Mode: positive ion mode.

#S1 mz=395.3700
Big peaks:
395.369 [C29H47+ precursor],159.117 [C12H15+],145.101 [C11H13+],81.070 [C6H9+]
Mid-size peaks:
147.117 [C11H15+],133.101,107.086 [C8H11+],105.070 [C8H9+],95.086 [C7H11+],85.101 [C6H13+],83.086 [C6H11+],71.086 [C5H11+],69.070 [C5H9+],57.070 [C4H9+]
ID: Likely formula C29H50O2 ([M+H-2H2O]+, ion C29H47+). Likely class: Steroids and steroid derivatives. Retention 362 s.

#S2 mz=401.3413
Big peaks:
401.341 [C27H45O2+ precursor]
Mid-size peaks:
383.332 [C27H43O+ (H2O lost)],95.086 [C7H11+],81.070 [C6H9+]
Small peaks:
365.320 [C27H41+ (2 H2O lost)],175.112 [C12H15O+],147.117 [C11H15+],135.117 [C10H15+],121.101,109.101 [C8H13+],109.065 [C7H9O+],107.086 [C8H11+],83.086 [C6H11+],69.070 [C5H9+]
ID: [M+H]+ of C27H44O2; probably 7-Oxocholesterol, CC(C)CCCC(C)C1CCC2C3C(=O)C=C4CC(O)CCC4(C)C3CCC12C or a near isomer. Likely class: Steroids and steroid derivatives. Retention 364 s.
Structure candidates for C27H44O2 [M+H]+, most likely first: 7-Oxocholesterol, CC(C)CCCC(C)C1CCC2C3C(=O)C=C4CC(O)CCC4(C)C3CCC12C 0.45 | CC(C)CCCC(C)C1CCC2C3C(=O)C4OC45CCCCC5(C)C3CCC12C 0.06 | 7-Dehydrocholesterol 5,6-oxide, CC(C)CCCC(C)C1CCC2C3=CC4OC45CC(O)CCC5(C)C3CCC21C 0.04 | not listed 0.45

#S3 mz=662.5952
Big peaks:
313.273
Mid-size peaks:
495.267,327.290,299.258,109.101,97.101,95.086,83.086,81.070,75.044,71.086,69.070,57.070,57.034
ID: Low-mass fragments fit 109.101 C8H13+, 97.101 C7H13+, 95.086 C7H11+, 83.086 C6H11+, 81.070 C6H9+, 75.044 C3H7O2+, 71.086 C5H11+, 69.070 C5H9+, 57.070 C4H9+, 57.034 C3H5O+. Tentative formulas, best first: C38H80NO7+ 0.24. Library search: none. Retention 365 s.

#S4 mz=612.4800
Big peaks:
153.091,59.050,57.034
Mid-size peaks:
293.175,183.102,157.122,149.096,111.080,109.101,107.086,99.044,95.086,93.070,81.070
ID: Low-mass fragments fit 109.101 C8H13+, 107.086 C8H11+, 95.086 C7H11+, 93.070 C7H9+, 81.070 C6H9+, 59.050 C3H7O+, 57.034 C3H5O+. Tentative formulas, best first: C35H66NO7+ 0.20. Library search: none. Retention 368 s.

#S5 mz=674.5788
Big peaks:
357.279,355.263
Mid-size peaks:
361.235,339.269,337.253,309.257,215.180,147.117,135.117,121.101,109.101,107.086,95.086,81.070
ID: Low-mass fragments fit 147.117 C11H15+, 135.117 C10H15+, 109.101 C8H13+, 107.086 C8H11+, 95.086 C7H11+, 81.070 C6H9+. No formula scored well. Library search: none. Retention 373 s.

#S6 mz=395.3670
Big peaks:
395.368 [C29H47+ precursor],159.117 [C12H15+],145.101 [C11H13+],81.070 [C6H9+]
Mid-size peaks:
147.117 [C11H15+],133.101,109.101 [C8H13+],107.086 [C8H11+],105.070 [C8H9+],95.086 [C7H11+],85.101 [C6H13+],71.086 [C5H11+],69.070 [C5H9+],57.070 [C4H9+]
ID: Likely formula C29H50O2 ([M+H-2H2O]+, ion C29H47+). Likely class: Steroids and steroid derivatives. Retention 373 s.

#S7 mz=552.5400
Big peaks:
264.268 [C18H34N+]
Mid-size peaks:
534.526 [C35H68NO2+ (H2O lost)],282.278 [C18H36NO+],278.284 [C19H36N+],250.253 [C17H32N+],119.086 [C9H11+],95.086 [C7H11+],81.070 [C6H9+],60.045 [C2H6NO+]
Small peaks:
284.294 [C18H38NO+],280.263 [C18H34NO+],252.268 [C17H34N+],135.117 [C10H15+],121.101
ID: Likely formula C35H69NO3 ([M+H]+, ion C35H70NO3+). Likely class: Sphingolipids. Retention 380 s.

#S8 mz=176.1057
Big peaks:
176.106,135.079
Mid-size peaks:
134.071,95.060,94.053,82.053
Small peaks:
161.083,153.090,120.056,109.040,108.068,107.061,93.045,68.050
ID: Best ion formula, uncertain: C11H14NO+. This spectrum alone may not be enough to confirm it. Retention 380 s.

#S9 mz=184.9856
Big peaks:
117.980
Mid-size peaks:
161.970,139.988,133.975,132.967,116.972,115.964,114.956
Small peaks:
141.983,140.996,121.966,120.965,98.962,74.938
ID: Reads as inorganic or metal-containing ion. Retention 381 s.

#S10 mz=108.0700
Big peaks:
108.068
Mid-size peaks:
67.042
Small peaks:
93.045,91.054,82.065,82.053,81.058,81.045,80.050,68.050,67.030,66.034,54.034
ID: Low-mass fragments fit 93.045 C5H5N2+, 81.045 C4H5N2+, 80.050 C5H6N+, 68.050 C4H6N+, 67.030 C3H3N2+, 66.034 C4H4N+. No formula scored well. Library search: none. Retention 383 s.

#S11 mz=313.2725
Big peaks:
313.273 [C19H37O3+ precursor]
Mid-size peaks:
109.102 [C8H13+],97.101 [C7H13+],95.086 [C7H11+],85.101 [C6H13+],83.086 [C6H11+],81.070 [C6H9+],73.029 [C3H5O2+],71.086 [C5H11+],69.070 [C5H9+],57.070 [C4H9+],57.034 [C3H5O+]
Small peaks:
89.060,67.055 [C5H7+]
ID: Probably MG 16:0, C19H38O4, as [M+H-H2O]+. Retention 385 s.

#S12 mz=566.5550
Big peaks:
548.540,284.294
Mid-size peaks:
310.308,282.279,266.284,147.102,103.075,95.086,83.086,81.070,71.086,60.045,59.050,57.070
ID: Low-mass fragments fit 95.086 C7H11+, 83.086 C6H11+, 81.070 C6H9+, 71.086 C5H11+, 60.045 C2H6NO+, 59.050 C3H7O+, 57.070 C4H9+. No formula scored well. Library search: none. Retention 387 s.

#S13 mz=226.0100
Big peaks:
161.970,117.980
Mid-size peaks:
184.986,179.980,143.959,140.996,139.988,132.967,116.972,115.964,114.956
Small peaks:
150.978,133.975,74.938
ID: Reads as inorganic or metal-containing ion. Retention 388 s.

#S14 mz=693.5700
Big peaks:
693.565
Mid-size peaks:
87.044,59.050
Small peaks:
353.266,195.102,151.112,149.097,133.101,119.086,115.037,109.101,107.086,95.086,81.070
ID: Low-mass fragments fit 149.097 C10H13O+, 119.086 C9H11+, 109.101 C8H13+, 107.086 C8H11+, 95.086 C7H11+, 87.044 C4H7O2+, 81.070 C6H9+, 59.050 C3H7O+. No formula scored well. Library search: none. Retention 389 s.

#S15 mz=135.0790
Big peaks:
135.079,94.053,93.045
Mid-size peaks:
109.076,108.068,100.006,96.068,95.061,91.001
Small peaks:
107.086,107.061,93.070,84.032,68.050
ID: Mass differences fit HCN to 108.068. Low-mass fragments fit 107.086 C8H11+, 107.061 C6H7N2+, 95.061 C5H7N2+, 93.070 C7H9+, 93.045 C5H5N2+, 68.050 C4H6N+. No formula scored well. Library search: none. Retention 389 s.

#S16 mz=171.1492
Big peaks:
171.149 [C9H19N2O+ precursor],89.071 [C3H9N2O+ (C6H10 lost)]
Mid-size peaks:
83.086 [C6H11+ (C3H8N2O lost)],72.045 [C3H6NO+ (C6H13N lost)],55.055 [C4H7+]
Small peaks:
154.135,125.097,111.091,111.080,97.101 [C7H13+ (C2H6N2O lost)],85.076,83.061,69.070,59.061 [C2H7N2+]
ID: Likely formula C9H18N2O ([M+H]+, ion C9H19N2O+). Retention 390 s.
Structure candidates for C9H18N2O [M+H]+, most likely first: 3-Cyclohexyl-1,1-dimethylurea, CN(C)C(=O)NC1CCCCC1 0.28 | not listed 0.72

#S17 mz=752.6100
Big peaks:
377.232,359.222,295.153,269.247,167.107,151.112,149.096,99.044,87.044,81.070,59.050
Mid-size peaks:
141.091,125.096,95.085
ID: Low-mass fragments fit 95.085 C7H11+, 87.044 C4H7O2+, 81.070 C6H9+, 59.050 C3H7O+. No formula scored well. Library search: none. Retention 391 s.

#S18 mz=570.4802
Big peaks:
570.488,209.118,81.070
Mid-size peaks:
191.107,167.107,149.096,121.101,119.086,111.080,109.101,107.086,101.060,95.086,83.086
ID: Low-mass fragments fit 119.086 C9H11+, 109.101 C8H13+, 107.086 C8H11+, 95.086 C7H11+, 83.086 C6H11+, 81.070 C6H9+. No formula scored well. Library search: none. Retention 393 s.

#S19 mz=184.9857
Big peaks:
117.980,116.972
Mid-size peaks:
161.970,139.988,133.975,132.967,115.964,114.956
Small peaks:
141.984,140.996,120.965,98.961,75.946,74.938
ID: Reads as inorganic or metal-containing ion. Retention 394 s.

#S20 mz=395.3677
Big peaks:
395.368 [C29H47+ precursor],159.117 [C12H15+],145.101 [C11H13+],81.070 [C6H9+]
Mid-size peaks:
147.117 [C11H15+],133.101,109.101 [C8H13+],107.086 [C8H11+],105.070 [C8H9+],97.101 [C7H13+],95.086 [C7H11+],71.086 [C5H11+],69.070 [C5H9+],57.070 [C4H9+]
ID: Likely formula C29H50O2 ([M+H-2H2O]+, ion C29H47+). Likely class: Steroids and steroid derivatives. Retention 395 s.

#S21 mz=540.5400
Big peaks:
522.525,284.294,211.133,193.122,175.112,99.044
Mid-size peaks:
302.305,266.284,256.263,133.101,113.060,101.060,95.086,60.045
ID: Low-mass fragments fit 95.086 C7H11+, 60.045 C2H6NO+. No formula scored well. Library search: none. Retention 396 s.

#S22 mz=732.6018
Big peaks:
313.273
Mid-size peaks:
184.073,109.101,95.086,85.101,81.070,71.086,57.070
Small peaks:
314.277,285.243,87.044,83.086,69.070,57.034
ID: Low-mass fragments fit 109.101 C8H13+, 95.086 C7H11+, 87.044 C4H7O2+, 85.101 C6H13+, 83.086 C6H11+, 81.070 C6H9+, 71.086 C5H11+, 69.070 C5H9+, 57.070 C4H9+, 57.034 C3H5O+. Tentative formulas, best first: C41H82NO9+ 0.31. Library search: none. Retention 401 s.

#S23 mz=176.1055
Big peaks:
176.106 [C9H15NNaO+ precursor],135.079 [C7H12NaO+ (C2H3N lost)]
Mid-size peaks:
134.071,95.060,94.053,82.053
Small peaks:
161.082,153.090,136.087,120.056,108.069,93.045,83.061,68.050 [C4H6N+]
ID: Best ion formula, uncertain: C9H15NNaO+. Another ion of the same compound would help confirm this. Retention 402 s.

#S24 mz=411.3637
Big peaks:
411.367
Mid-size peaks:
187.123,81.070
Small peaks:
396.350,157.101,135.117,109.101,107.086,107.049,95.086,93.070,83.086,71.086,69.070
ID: Low-mass fragments fit 157.101 C12H13+, 135.117 C10H15+, 109.101 C8H13+, 107.086 C8H11+, 95.086 C7H11+, 93.070 C7H9+, 83.086 C6H11+, 81.070 C6H9+, 71.086 C5H11+, 69.070 C5H9+. No formula scored well. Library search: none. Retention 403 s.

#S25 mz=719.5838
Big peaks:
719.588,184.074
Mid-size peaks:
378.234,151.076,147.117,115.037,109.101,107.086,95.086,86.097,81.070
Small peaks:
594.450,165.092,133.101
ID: Low-mass fragments fit 147.117 C11H15+, 109.101 C8H13+, 107.086 C8H11+, 95.086 C7H11+, 86.097 C5H12N+, 81.070 C6H9+. No formula scored well. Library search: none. Retention 403 s.

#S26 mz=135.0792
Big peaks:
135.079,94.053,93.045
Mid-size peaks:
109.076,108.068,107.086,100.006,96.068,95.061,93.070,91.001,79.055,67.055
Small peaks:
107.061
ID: Mass differences fit HCN to 108.068, CO to 107.086. Low-mass fragments fit 107.086 C8H11+, 107.061 C6H7N2+, 95.061 C5H7N2+, 93.070 C7H9+, 93.045 C5H5N2+, 79.055 C6H7+, 67.055 C5H7+. No formula scored well. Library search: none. Retention 403 s.

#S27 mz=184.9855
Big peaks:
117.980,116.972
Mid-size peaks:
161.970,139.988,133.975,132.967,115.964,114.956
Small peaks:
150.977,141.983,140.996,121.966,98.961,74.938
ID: Reads as inorganic or metal-containing ion. Retention 405 s.

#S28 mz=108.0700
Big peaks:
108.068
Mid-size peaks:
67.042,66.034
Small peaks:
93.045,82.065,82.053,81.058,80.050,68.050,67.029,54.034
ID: Low-mass fragments fit 93.045 C5H5N2+, 80.050 C5H6N+, 68.050 C4H6N+, 67.029 C3H3N2+, 66.034 C4H4N+. No formula scored well. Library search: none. Retention 406 s.

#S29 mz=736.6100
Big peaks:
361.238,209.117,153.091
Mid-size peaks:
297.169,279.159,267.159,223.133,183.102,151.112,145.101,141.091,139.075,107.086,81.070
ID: Tentative formulas, best first: C44H82NO7+ 0.54. The first would be C44H81NO7 as [M+H]+. Under C44H82NO7+: fragment formulas: 361.238 C22H33O4+, 297.169 C16H25O5+, 279.159 C16H23O4+, 267.159 C15H23O4+, 223.133 C13H19O3+, 209.117 C12H17O3+, 183.102 C10H15O3+, 153.091 C9H13O2+, 151.112 C10H15O+, 145.101 C11H13+, 141.091 C8H13O2+, 139.075 C8H11O2+, 107.086 C8H11+, 81.070 C6H9+. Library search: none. Retention 407 s.

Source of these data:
Organism: Homo sapiens
Instrument: Q Exactive
Preparation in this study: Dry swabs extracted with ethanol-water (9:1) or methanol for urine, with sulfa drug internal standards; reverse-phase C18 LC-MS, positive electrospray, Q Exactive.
Extract: ethanol-water (9:1)
Clinical group: healthy
Material: anal region
Method: C18 positive ESI, Q Exactive
Title: Amerindians UrbanizationGradient
Keywords: feces, urine, skin, urban
